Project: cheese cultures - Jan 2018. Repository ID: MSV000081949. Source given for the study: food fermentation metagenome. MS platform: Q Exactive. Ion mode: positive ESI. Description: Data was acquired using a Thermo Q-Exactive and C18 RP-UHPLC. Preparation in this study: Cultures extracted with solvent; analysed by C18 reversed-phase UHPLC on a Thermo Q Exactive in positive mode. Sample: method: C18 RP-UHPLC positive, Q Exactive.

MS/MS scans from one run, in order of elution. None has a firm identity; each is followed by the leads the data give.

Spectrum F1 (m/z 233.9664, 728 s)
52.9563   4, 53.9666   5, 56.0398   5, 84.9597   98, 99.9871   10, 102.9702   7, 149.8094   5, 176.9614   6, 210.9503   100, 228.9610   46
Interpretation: Reads as inorganic or metal-containing ion.

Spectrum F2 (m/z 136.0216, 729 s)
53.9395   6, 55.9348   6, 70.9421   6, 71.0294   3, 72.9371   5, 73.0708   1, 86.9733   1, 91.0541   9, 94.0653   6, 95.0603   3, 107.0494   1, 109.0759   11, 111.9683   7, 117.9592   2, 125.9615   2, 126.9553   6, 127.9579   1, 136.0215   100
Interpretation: Reads as inorganic or metal-containing ion.

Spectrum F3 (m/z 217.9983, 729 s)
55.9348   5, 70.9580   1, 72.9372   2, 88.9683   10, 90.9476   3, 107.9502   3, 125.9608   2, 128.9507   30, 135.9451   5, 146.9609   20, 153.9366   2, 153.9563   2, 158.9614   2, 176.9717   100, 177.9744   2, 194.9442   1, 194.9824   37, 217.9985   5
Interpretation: Reads as inorganic or metal-containing ion.
